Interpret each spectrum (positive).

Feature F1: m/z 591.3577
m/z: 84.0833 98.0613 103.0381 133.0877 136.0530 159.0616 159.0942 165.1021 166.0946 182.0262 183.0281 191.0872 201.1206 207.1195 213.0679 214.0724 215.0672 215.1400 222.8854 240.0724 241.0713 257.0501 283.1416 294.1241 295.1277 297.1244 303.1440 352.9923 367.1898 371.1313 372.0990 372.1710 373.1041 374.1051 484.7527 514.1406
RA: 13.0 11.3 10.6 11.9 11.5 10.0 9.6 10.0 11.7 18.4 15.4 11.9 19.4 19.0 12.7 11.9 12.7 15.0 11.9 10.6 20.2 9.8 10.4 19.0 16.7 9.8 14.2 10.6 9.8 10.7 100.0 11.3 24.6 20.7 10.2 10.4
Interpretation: Ion formula probably C26H55O14+. This spectrum alone may not be enough to confirm it. Much of the strong signal is not assigned to this ion. tR 3.6 min.

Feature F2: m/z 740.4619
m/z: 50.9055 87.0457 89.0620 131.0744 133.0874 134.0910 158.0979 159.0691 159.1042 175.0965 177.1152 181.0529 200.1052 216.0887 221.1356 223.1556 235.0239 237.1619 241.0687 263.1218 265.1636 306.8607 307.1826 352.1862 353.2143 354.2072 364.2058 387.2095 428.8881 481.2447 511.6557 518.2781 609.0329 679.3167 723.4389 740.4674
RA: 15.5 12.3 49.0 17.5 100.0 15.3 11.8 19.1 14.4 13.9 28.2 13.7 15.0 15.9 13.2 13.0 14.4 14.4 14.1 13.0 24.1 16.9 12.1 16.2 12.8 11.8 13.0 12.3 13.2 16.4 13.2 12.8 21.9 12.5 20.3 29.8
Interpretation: Ion formula probably C32H70NO17+. Confidence 0.57. tR 3.8 min.
Annotated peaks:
m/z 175.0965 C8H15O4+
m/z 223.1556 C10H23O5+
m/z 235.0239 C11H7O6+
m/z 237.1619 C18H21+
m/z 241.0687 C11H13O6+
m/z 265.1636 C12H25O6+
m/z 354.2072 C22H28NO3+
m/z 364.2058 C27H26N+
m/z 387.2095 C30H27+
m/z 723.4389 C32H67O17+
m/z 740.4674 C32H70NO17+ (precursor)

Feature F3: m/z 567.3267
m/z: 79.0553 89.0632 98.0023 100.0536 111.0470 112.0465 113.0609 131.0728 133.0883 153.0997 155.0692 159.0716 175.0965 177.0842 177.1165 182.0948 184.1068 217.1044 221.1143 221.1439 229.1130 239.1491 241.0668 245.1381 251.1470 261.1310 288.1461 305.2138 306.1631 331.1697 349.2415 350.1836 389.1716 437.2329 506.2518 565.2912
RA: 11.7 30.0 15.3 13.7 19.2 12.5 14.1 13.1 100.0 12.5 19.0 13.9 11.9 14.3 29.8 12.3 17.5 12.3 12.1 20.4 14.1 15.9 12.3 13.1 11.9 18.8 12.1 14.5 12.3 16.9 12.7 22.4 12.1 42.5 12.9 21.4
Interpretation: By mass alone: 113.0609 C6H9O2+, 79.0553 C6H7+. tR 3.9 min.

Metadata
MS platform: maXis
Run type: blank
Dataset: CF Strains ASM Media
Accession: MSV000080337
